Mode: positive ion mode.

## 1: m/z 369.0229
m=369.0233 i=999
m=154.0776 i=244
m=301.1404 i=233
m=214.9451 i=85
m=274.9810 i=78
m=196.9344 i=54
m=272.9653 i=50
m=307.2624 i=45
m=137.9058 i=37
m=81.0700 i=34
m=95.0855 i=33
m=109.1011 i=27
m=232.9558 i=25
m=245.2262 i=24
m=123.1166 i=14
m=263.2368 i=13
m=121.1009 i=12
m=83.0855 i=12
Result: Likely inorganic or metal-containing ion. (p = 0.80). Eluted at 327 s.

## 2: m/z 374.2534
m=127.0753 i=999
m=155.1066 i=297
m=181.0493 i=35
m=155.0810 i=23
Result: Best ion formula, uncertain: C19H36NO6+. This scan alone may not settle the call. (p = 0.75). Eluted at 347 s.
Peak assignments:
  127.0753 C7H11O2+
  155.1066 C9H15O2+

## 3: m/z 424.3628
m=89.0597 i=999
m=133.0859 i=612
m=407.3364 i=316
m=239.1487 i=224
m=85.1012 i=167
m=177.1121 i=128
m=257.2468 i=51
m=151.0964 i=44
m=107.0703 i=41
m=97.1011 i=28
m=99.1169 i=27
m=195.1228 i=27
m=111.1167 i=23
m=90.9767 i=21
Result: Likely Laureth-5, CCCCCCCCCCCCOCCOCCOCCOCCOCCO or a close isomer (C22H46O6, [M+NH4]+). (p = 0.82). Eluted at 348 s.
Candidates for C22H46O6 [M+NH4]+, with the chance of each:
  0.82 Laureth-5, CCCCCCCCCCCCOCCOCCOCCOCCOCCO
  0.18 not listed
Peak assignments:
  85.1012 C6H13+
  107.0703 C4H11O3+
  151.0964 C6H15O4+
  239.1487 C10H23O6+
  407.3364 C22H47O6+

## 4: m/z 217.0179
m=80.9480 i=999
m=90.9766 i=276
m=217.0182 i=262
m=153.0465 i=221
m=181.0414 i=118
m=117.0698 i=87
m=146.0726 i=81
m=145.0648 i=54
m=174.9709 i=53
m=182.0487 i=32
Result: Best ion formula, uncertain: C10H11Cl2O+. Some main peaks are unassigned, so the spectrum may be mixed. Eluted at 340 s.

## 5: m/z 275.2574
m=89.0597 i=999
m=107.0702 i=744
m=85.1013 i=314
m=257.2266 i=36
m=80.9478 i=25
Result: Likely 2-(2-dodecoxyethoxy)ethanol, CCCCCCCCCCCCOCCOCCO or a close isomer (C16H34O3, [M+H]+). (p = 0.76). Eluted at 349 s.
Candidates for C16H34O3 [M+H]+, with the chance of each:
  0.76 2-(2-dodecoxyethoxy)ethanol, CCCCCCCCCCCCOCCOCCO
  0.24 not listed
Peak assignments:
  85.1013 C6H13+
  107.0702 C4H11O3+

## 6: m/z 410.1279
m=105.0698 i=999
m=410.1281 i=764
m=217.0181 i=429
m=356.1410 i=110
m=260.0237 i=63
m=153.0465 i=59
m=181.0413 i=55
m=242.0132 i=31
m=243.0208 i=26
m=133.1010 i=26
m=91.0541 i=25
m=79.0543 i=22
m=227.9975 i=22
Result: Ion C21H26Cl2NO3+, likely [M+H]+ of C21H25Cl2NO3; structure open. (p = 0.87). Eluted at 339 s.
Peak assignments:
  105.0698 C8H9+
  153.0465 C9H10Cl+
  181.0413 C10H10ClO+
  217.0181 C10H11Cl2O+
  260.0237 C11H12Cl2NO2+
  356.1410 C21H23ClNO2+
  410.1281 precursor

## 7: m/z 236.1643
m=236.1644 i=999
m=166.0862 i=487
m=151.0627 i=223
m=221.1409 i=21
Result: [M+H]+ of C14H21NO2; best candidate, uncertain: Padimate A, CCCCCOC(=O)c1ccc(N(C)C)cc1. (p = 0.63). Eluted at 325 s.
Candidates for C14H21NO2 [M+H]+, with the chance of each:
  0.78 Padimate A, CCCCCOC(=O)c1ccc(N(C)C)cc1
  0.04 3-methylbutyl 3-(dimethylamino)benzoate, CC(C)CCOC(=O)c1cccc(N(C)C)c1
  0.18 not listed
Peak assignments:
  151.0627 C8H9NO2+•
  166.0862 C9H12NO2+
  236.1644 precursor

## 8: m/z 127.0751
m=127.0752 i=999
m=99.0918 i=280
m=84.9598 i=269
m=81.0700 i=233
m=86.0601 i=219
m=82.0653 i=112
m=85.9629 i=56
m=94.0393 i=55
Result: Ion C7H11O2+, likely [M+H]+ of C7H10O2; structure open. Eluted at 329 s.

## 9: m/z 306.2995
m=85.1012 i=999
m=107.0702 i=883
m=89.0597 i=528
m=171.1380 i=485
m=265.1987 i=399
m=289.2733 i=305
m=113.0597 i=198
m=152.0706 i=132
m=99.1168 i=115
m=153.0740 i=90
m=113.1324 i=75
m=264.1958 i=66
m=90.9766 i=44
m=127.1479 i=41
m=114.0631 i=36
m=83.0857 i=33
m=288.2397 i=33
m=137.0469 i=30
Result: Ion C17H40NO3+, likely [M+NH4]+ of C17H36O3; structure open. Class: Organooxygen compounds. (p = 0.89). Eluted at 348 s.
Candidates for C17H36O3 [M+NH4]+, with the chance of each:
  0.16 2-(2-tridecoxyethoxy)ethanol, CCCCCCCCCCCCCOCCOCCO
  0.08 2-[2-(11-methyldodecoxy)ethoxy]ethanol, CC(C)CCCCCCCCCCOCCOCCO
  0.03 CCC(C)CCCCCCCCCOCCOCCO (in silico)
  0.73 not listed
Peak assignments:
  85.1012 C6H13+
  99.1168 C7H15+
  107.0702 C4H11O3+
  113.1324 C8H17+
  127.1479 C9H19+
  289.2733 C17H37O3+

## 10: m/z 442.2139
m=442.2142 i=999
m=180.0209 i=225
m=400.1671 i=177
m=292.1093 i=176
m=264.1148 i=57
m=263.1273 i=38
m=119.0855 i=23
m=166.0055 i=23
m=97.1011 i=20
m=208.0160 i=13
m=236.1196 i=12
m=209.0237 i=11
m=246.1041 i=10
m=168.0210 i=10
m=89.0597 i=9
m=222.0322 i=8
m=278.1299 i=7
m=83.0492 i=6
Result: Losses from the precursor: C3H6 to 400.1671. Small ions: 119.0855 C9H11+, 97.1011 C7H13+. Candidate ion formulas, none certain: C25H33NO4P+ 0.36. Eluted at 333 s.

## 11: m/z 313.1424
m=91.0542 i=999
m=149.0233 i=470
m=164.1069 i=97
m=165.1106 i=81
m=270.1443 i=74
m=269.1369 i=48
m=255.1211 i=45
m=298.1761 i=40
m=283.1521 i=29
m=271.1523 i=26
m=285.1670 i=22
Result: Best ion formula, uncertain: C19H21O4+. This scan alone may not settle the call. (p = 0.81). Eluted at 327 s.
Peak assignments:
  91.0542 C7H7+
  149.0233 C8H5O3+

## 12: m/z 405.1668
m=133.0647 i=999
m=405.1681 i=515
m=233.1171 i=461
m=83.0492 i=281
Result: Best ion formula, uncertain: C23H26NaO5+. This scan alone may not settle the call. (p = 0.69). Eluted at 336 s.
Candidates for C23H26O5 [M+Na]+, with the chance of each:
  0.13 COc1ccc(C2CC(=O)c3c(OC)cc(OC)c(CC=C(C)C)c3O2)cc1
  0.87 not listed
Peak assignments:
  83.0492 C5H7O+
  133.0647 C9H9O+
  233.1171 C14H17O3+
  405.1681 precursor

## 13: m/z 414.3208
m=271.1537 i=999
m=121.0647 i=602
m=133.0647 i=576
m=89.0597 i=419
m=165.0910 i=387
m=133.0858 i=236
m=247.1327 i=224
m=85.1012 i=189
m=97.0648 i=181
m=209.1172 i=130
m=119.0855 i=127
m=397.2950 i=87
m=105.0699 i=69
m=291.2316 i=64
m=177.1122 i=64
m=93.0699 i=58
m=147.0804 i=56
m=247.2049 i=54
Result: Ion C23H44NO5+, likely [M+NH4]+ of C23H40O5; structure open. (p = 0.97). Eluted at 338 s.
Candidates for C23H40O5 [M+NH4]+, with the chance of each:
  0.30 CCCCCCC(C)(C)c1ccc(OCCOCCOCCOCCO)cc1
  0.70 not listed
Peak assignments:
  85.1012 C6H13+
  93.0699 C7H9+
  97.0648 C6H9O+
  105.0699 C8H9+
  119.0855 C9H11+
  121.0647 C8H9O+
  133.0647 C9H9O+
  147.0804 C10H11O+
  165.0910 C10H13O2+
  209.1172 C12H17O3+
  271.1537 C14H23O5+
  397.2950 C23H41O5+

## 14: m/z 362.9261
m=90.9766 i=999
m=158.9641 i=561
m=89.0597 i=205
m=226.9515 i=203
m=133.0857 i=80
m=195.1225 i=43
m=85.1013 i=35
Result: Probably not a sample metabolite as such: salt cluster ion, C5H5O10Na6+. (p = 0.94). Eluted at 348 s.

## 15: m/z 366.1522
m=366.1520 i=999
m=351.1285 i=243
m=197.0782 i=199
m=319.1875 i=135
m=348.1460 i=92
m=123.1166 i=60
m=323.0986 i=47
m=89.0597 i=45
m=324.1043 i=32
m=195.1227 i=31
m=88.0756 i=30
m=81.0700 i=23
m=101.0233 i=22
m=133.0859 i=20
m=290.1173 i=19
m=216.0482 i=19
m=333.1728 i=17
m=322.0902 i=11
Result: Losses from the precursor: C3H6 to 324.1043. Small ions: 133.0859 C6H13O3+, 123.1166 C9H15+, 101.0233 C4H5O3+, 89.0597 C4H9O2+, 88.0756 C4H10NO+, 81.0700 C6H9+. Eluted at 325 s.

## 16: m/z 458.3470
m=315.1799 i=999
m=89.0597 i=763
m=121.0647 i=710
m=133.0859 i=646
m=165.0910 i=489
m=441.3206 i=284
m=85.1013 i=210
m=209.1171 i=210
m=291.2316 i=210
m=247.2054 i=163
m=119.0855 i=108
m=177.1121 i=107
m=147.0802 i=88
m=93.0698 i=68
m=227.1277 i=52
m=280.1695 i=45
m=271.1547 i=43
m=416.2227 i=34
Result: [M+NH4]+ of C25H44O6; a weak lead is CCCCCCCCCc1ccc(OCCOCCOCCOCCOCCO)cc1 or something close to it. (p = 0.51). Eluted at 338 s.
Candidates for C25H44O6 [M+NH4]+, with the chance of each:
  0.28 CCCCCCC(C)(C)c1ccc(OCCOCCOCCOCCOCCO)cc1
  0.14 CCCCCCCCCc1ccc(OCCOCCOCCOCCOCCO)cc1
  0.58 not listed
Peak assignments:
  85.1013 C6H13+
  93.0698 C7H9+
  119.0855 C9H11+
  121.0647 C8H9O+
  147.0802 C10H11O+
  165.0910 C10H13O2+
  209.1171 C12H17O3+
  227.1277 C12H19O4+
  247.2054 C17H27O+
  271.1547 C14H23O5+
  315.1799 C16H27O6+
  441.3206 C25H45O6+

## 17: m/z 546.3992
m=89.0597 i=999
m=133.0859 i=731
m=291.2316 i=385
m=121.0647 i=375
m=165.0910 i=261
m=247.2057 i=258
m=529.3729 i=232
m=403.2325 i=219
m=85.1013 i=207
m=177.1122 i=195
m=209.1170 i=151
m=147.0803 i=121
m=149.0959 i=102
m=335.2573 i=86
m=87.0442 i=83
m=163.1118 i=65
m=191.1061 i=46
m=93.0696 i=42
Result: [M+NH4]+ of C29H52O8; a weak lead is CCCCCCCCCc1ccc(OCCOCCOCCOCCOCCOCCOCCO)cc1 or something close to it. (p = 0.52). Eluted at 337 s.
Candidates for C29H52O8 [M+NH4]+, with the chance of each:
  0.22 CCCCCCCCCc1ccc(OCCOCCOCCOCCOCCOCCOCCO)cc1
  0.18 CCCCCCC(C)(C)c1ccc(OCCOCCOCCOCCOCCOCCOCCO)cc1
  0.60 not listed
Peak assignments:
  85.1013 C6H13+
  87.0442 C4H7O2+
  93.0696 C7H9+
  121.0647 C8H9O+
  147.0803 C10H11O+
  149.0959 C10H13O+
  163.1118 C11H15O+
  165.0910 C10H13O2+
  191.1061 C12H15O2+
  209.1170 C12H17O3+
  247.2057 C17H27O+
  291.2316 C19H31O2+
  403.2325 C20H35O8+
  529.3729 C29H53O8+

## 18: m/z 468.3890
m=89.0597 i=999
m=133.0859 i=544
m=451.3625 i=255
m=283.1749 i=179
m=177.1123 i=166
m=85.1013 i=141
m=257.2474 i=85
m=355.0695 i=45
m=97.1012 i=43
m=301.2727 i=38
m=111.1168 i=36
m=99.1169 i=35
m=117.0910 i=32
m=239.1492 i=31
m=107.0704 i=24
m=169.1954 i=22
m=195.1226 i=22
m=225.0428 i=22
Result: Ion C24H54NO7+, likely [M+NH4]+ of C24H50O7; structure open. (p = 0.82). Eluted at 347 s.
Candidates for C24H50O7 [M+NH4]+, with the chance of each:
  0.38 Hexaethylene glycol monododecyl ether, CCCCCCCCCCCCOCCOCCOCCOCCOCCOCCO
  0.05 CCCCCCCCCCC(C)OCCOCCOCCOCCOCCOCCO (in silico)
  0.57 not listed
Peak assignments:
  85.1013 C6H13+
  97.1012 C7H13+
  257.2474 C16H33O2+
  283.1749 C12H27O7+
  451.3625 C24H51O7+

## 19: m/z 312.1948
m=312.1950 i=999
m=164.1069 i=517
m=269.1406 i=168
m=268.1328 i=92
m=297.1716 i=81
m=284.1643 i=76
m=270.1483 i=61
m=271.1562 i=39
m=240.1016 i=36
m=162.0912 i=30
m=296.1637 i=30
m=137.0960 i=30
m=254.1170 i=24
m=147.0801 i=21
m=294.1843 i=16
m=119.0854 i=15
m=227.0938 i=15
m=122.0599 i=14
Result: [M+H]+ of C20H25NO2; a weak lead is CC1=CC(=O)C(C(C)C)=CC1=Nc1cc(C(C)C)c(O)cc1C or something close to it. (p = 0.51). Eluted at 327 s.
Candidates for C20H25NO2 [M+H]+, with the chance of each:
  0.41 CC1=CC(=O)C(C(C)C)=CC1=Nc1cc(C(C)C)c(O)cc1C
  0.59 not listed
Peak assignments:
  137.0960 C9H13O+
  162.0912 C10H12NO+
  164.1069 C10H14NO+
  240.1016 C15H14NO2+
  254.1170 C16H16NO2+
  268.1328 C17H18NO2+
  269.1406 C17H19NO2+•
  270.1483 C17H20NO2+
  284.1643 C18H22NO2+
  296.1637 C19H22NO2+
  297.1716 C19H23NO2+•
  312.1950 precursor

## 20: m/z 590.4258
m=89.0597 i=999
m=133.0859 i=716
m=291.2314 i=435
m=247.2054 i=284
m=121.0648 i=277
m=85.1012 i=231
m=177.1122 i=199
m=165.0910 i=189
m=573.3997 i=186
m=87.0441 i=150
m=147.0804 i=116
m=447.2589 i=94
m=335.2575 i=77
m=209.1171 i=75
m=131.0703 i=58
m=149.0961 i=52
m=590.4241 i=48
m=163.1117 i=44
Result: [M+NH4]+ of C31H56O9; a weak lead is CCCCCCCCCc1ccc(OCCOCCOCCOCCOCCOCCOCCOCCO)cc1 or something close to it. (p = 0.52). Eluted at 334 s.
Candidates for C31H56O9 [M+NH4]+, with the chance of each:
  0.30 CCCCCCCCCc1ccc(OCCOCCOCCOCCOCCOCCOCCOCCO)cc1
  0.20 CCCCCCC(C)(C)c1ccc(OCCOCCOCCOCCOCCOCCOCCOCCO)cc1
  0.50 not listed
Peak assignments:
  85.1012 C6H13+
  87.0441 C4H7O2+
  121.0648 C8H9O+
  131.0703 C6H11O3+
  147.0804 C10H11O+
  149.0961 C10H13O+
  163.1117 C11H15O+
  165.0910 C10H13O2+
  209.1171 C12H17O3+
  247.2054 C17H27O+
  291.2314 C19H31O2+
  447.2589 C22H39O9+
  573.3997 C31H57O9+
  590.4241 precursor

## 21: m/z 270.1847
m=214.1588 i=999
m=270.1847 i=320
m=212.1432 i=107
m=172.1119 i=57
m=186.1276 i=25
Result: Ion C18H24NO+, likely [M+H]+ of C18H23NO; structure open. (p = 0.88). Eluted at 334 s.
Peak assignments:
  172.1119 C12H14N+
  212.1432 C15H18N+
  214.1588 C15H20N+
  270.1847 precursor

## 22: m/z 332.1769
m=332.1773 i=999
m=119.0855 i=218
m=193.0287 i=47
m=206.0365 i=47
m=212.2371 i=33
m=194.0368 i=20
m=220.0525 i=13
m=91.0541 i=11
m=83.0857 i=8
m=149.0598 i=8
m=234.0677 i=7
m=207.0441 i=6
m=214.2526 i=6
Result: Candidate ion formulas, none certain: C20H27ClNO+ 0.59. The first would be C20H26ClNO as [M+H]+. Under C20H27ClNO+: assigned ions: 220.0525 C12H11ClNO+, 206.0365 C11H9ClNO+, 194.0368 C10H9ClNO+, 119.0855 C9H11+, 91.0541 C7H7+. Eluted at 328 s.

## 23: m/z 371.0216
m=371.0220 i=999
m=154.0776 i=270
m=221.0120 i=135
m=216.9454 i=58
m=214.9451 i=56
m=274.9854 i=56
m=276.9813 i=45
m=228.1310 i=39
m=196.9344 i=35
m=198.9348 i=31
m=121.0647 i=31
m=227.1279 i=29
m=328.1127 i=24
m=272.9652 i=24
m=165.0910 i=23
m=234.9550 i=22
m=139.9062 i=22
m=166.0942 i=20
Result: Likely inorganic or metal-containing ion. This scan alone may not settle the call. (p = 0.61). Eluted at 338 s.

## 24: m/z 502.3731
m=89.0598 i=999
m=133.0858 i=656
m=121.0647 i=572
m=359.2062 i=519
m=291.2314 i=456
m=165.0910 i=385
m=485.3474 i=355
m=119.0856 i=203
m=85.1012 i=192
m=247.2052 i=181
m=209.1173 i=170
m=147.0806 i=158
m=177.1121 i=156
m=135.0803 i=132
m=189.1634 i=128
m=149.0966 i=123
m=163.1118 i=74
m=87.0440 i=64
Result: [M+NH4]+ of C27H48O7; a weak lead is CCCCCCCCCc1ccc(OCCOCCOCCOCCOCCOCCO)cc1 or something close to it. Class: Benzene and substituted derivatives. (p = 0.51). Eluted at 338 s.
Candidates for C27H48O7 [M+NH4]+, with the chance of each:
  0.21 CCCCCCC(C)(C)c1ccc(OCCOCCOCCOCCOCCOCCO)cc1
  0.14 CCCCCCCCCc1ccc(OCCOCCOCCOCCOCCOCCO)cc1
  0.65 not listed
Peak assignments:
  85.1012 C6H13+
  87.0440 C4H7O2+
  119.0856 C9H11+
  121.0647 C8H9O+
  135.0803 C9H11O+
  147.0806 C10H11O+
  149.0966 C10H13O+
  163.1118 C11H15O+
  165.0910 C10H13O2+
  189.1634 C14H21+
  209.1173 C12H17O3+
  247.2052 C17H27O+
  359.2062 C18H31O7+
  485.3474 C27H49O7+

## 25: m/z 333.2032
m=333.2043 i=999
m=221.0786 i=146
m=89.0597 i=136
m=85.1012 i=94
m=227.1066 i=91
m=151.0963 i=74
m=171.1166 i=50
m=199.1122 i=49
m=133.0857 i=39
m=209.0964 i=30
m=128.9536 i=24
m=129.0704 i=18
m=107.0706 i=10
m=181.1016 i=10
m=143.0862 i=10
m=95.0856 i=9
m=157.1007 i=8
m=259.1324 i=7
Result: Best ion formula, uncertain: C18H30NaO4+. Another ion of the same compound would help confirm this. (p = 0.81). Eluted at 346 s.
Peak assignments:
  85.1012 C6H13+
  95.0856 C7H11+
  107.0706 C4H11O3+
  129.0704 C10H9+
  143.0862 C11H11+
  151.0963 C6H15O4+
  157.1007 C12H13+
  171.1166 C13H15+
  181.1016 C14H13+
  221.0786 C10H14NaO4+
  333.2043 precursor

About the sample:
Organism: Homo sapiens
MS platform: Q Exactive
Preparation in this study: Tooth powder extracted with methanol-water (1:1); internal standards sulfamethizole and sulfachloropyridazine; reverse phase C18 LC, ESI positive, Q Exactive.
Clinical group: no disease reported
Extract: methanol-water (1:1)
Method: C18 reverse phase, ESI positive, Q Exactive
Material: tooth powder
Title: phase2 1000 teeth
